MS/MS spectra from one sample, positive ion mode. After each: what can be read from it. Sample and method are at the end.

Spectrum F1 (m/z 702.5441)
81.070 / 5 <C6H9+> | 83.085 / 4
95.085 / 6 <C7H11+> | 123.115 / 3
167.090 / 3 | 168.063 / 3
173.077 / 3 | 177.980 / 3
179.173 / 5 | 184.072 / 100 <C5H15NO4P+>
185.074 / 6 | 188.105 / 3
227.082 / 3 | 232.126 / 3
233.174 / 4 | 247.170 / 2
266.278 / 5 | 275.260 / 2
287.075 / 2 | 292.299 / 3
313.269 / 13 | 314.275 / 8
317.135 / 2 | 339.288 / 11 <C21H39O3+>
341.288 / 3 | 342.774 / 2
364.266 / 7 | 390.276 / 8 <C20H41NO4P+>
436.297 / 4 | 437.295 / 3
463.347 / 4 | 561.527 / 9
636.656 / 2 | 699.130 / 3
699.480 / 4 | 702.538 / 30 <precursor>
Assignment: Ion formula probably C39H77NO7P+. Confidence 0.74. Observed at 9.4 min.

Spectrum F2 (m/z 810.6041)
146.983 / 4 | 179.180 / 2
184.072 / 100 <C5H15NO4P+> | 185.076 / 6
239.235 / 3 | 266.047 / 2
306.275 / 2 | 317.309 / 3
605.549 / 3 | 623.503 / 2
624.508 / 3 | 625.518 / 9 <C41H69O4+>
626.530 / 2 | 627.532 / 11 <C41H71O4+>
628.538 / 3 | 644.316 / 2
806.558 / 3 | 807.567 / 6
808.575 / 8 | 810.601 / 27 <precursor>
Assignment: Ion formula probably C46H85NO8P+. Confidence 0.51. Observed at 9.5 min.

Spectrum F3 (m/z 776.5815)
125.000 / 5 <C2H6O4P+> | 146.979 / 3
184.072 / 100 <C5H15NO4P+> | 185.076 / 8
185.132 / 3 | 264.261 / 3
292.105 / 2 | 387.301 / 2
415.320 / 2 | 699.328 / 2
758.570 / 2 | 759.567 / 2
773.561 / 4 | 774.515 / 4
774.549 / 4 | 776.581 / 25 <precursor>
Assignment: Tentatively the lipid PC 34:1;O (C42H82NO9P, [M+H]+). Confidence 0.68. Observed at 9.6 min.

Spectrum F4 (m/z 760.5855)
146.979 / 3 | 184.072 / 100 <C5H15NO4P+>
185.074 / 4 | 575.510 / 9
576.499 / 3 | 577.525 / 9
578.525 / 5 | 757.549 / 3
758.567 / 36 | 760.583 / 49 <precursor>
Assignment: Likely formula C42H82NO8P ([M+H]+, ion C42H83NO8P+). Class: Glycerophospholipids. Confidence 0.92. Observed at 9.6 min.

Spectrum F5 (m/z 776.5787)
124.998 / 4 | 143.065 / 2
184.073 / 100 <C5H15NO4P+> | 185.078 / 3
264.290 / 2 | 385.273 / 2
392.280 / 2 | 407.940 / 2
416.322 / 3 | 475.944 / 2
476.725 / 2 | 598.979 / 3
637.563 / 2 | 693.996 / 3
758.580 / 4 | 772.571 / 3
773.583 / 6 | 774.484 / 4
774.541 / 3 | 774.594 / 7
776.579 / 37 <precursor>
Assignment: Tentatively the lipid PC 34:1;O (C42H82NO9P, [M+H]+). A better scan would help confirm this. Confidence 0.69. Observed at 9.6 min.

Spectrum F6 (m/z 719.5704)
125.003 / 2 | 184.072 / 100 <C5H15NO4P+>
185.076 / 9 | 274.084 / 3
524.746 / 2 | 577.515 / 10
578.524 / 4 | 683.226 / 3
684.233 / 3 | 719.571 / 26 <precursor>
Assignment: Likely formula C39H79N2O7P ([M+H]+, ion C39H80N2O7P+). Confidence 0.89. Observed at 9.8 min.

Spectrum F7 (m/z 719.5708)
101.070 / 4 | 125.000 / 2
184.073 / 100 <C5H15NO4P+> | 185.076 / 7
577.517 / 9 | 578.514 / 3
667.192 / 2 | 683.179 / 2
683.224 / 3 | 719.569 / 15 <precursor>
Assignment: Likely formula C39H79N2O7P ([M+H]+, ion C39H80N2O7P+). Confidence 0.88. Observed at 9.9 min.

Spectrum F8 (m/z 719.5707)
101.069 / 2 | 124.999 / 6 <C2H6O4P+>
184.072 / 100 <C5H15NO4P+> | 185.071 / 5
577.521 / 11 | 578.514 / 6 <C36H68NO4+>
683.232 / 3 | 719.566 / 20 <precursor>
Assignment: Likely formula C39H79N2O7P ([M+H]+, ion C39H80N2O7P+). Confidence 0.88. Observed at 9.9 min.

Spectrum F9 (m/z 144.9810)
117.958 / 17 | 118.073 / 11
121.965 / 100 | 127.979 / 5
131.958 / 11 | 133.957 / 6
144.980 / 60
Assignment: Likely inorganic or metal-containing ion. Confidence 0.80. Observed at 9.9 min.

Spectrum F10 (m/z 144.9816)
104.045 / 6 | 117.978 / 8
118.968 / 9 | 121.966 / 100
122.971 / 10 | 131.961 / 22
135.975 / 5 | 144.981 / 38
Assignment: Likely inorganic or metal-containing ion. Confidence 0.80. Observed at 10.0 min.

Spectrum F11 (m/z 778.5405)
86.096 / 5 <C5H12N+> | 124.998 / 3
146.978 / 9 | 184.073 / 100 <C5H15NO4P+>
185.076 / 4 | 306.154 / 2
478.337 / 5 | 599.499 / 7 <C39H67O4+>
600.512 / 3 | 693.988 / 4
723.494 / 8 <C41H72O8P+> | 724.501 / 6 <C44H71NO5P+>
762.557 / 2 | 776.556 / 6
778.542 / 22 <precursor>
Assignment: Ion formula C44H77NO8P+; adduct and structure open. Confidence 1.00. Observed at 10.0 min.

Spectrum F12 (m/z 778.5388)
146.981 / 12 | 184.072 / 100 <C5H15NO4P+>
185.075 / 4 | 441.239 / 2
478.346 / 2 | 479.333 / 2
577.510 / 3 | 599.500 / 4 <C39H67O4+>
600.513 / 3 | 637.557 / 2
723.486 / 6 | 724.500 / 4
776.033 / 5 | 776.545 / 4
778.539 / 29 <precursor>
Assignment: Ion formula C44H77NO8P+; adduct and structure open. Confidence 1.00. Observed at 10.0 min.

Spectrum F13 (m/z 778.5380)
86.096 / 4 <C5H12N+> | 146.982 / 7
184.072 / 100 <C5H15NO4P+> | 185.076 / 4
478.332 / 3 | 577.513 / 2
599.499 / 3 | 723.491 / 5 <C41H72O8P+>
775.534 / 2 | 776.545 / 2
778.542 / 36 <precursor>
Assignment: Ion formula C44H77NO8P+; adduct and structure open. Confidence 1.00. Observed at 10.1 min.

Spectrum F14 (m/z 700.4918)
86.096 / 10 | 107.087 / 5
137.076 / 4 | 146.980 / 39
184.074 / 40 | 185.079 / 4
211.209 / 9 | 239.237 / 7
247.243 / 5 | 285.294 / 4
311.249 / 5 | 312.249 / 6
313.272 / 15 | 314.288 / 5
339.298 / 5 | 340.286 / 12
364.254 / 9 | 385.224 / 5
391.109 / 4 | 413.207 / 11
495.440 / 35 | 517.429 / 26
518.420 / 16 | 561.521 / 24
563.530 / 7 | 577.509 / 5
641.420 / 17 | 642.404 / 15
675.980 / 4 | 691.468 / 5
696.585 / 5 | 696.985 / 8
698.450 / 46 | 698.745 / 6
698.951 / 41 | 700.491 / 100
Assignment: Ion formula probably C38H71NO8P+. Observed at 10.1 min.

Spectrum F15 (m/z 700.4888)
86.096 / 9 <C5H12N+> | 109.098 / 7
126.055 / 5 <C6H8NO2+> | 145.084 / 5
146.983 / 36 <C4H4O4P+> | 167.142 / 5 <C11H19O+>
178.122 / 4 <C11H16NO+> | 181.021 / 6
184.071 / 44 | 185.077 / 4
186.076 / 5 | 211.205 / 4 <C14H27O+>
279.268 / 6 <C19H35O+> | 308.290 / 4 <C18H39NNaO+>
313.276 / 15 <C22H35N+•> | 339.291 / 11 <C24H37N+•>
390.260 / 7 | 413.213 / 7
436.270 / 5 | 450.310 / 5 <C24H46NNaO3P+>
462.283 / 4 | 495.441 / 25
517.419 / 18 <C31H58NaO4+> | 518.425 / 13
543.263 / 6 | 614.254 / 6
641.414 / 27 <C33H63NaO8P+> | 642.424 / 7
643.431 / 5 | 669.949 / 5
685.862 / 6 | 698.325 / 5
698.357 / 5 | 698.447 / 63
698.953 / 58 | 700.488 / 100 <precursor>
Assignment: Ion formula C36H72NNaO8P+; adduct and structure open. Confidence 0.96. Observed at 10.1 min.

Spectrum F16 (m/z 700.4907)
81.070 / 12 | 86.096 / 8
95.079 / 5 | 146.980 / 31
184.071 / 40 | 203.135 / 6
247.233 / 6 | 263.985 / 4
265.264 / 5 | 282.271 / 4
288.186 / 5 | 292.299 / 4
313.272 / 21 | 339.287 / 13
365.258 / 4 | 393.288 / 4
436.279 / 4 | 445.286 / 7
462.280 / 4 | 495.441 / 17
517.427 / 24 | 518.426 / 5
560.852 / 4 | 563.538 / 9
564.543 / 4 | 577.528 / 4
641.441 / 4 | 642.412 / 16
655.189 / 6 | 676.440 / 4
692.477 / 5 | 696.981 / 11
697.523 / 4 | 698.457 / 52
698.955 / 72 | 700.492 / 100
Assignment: Ion formula probably C38H71NO8P+. Observed at 10.1 min.

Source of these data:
Source: Mus musculus
Acquired on: Bruker impact HD (Q-TOF)
Time: embryonic day 15.5
Project: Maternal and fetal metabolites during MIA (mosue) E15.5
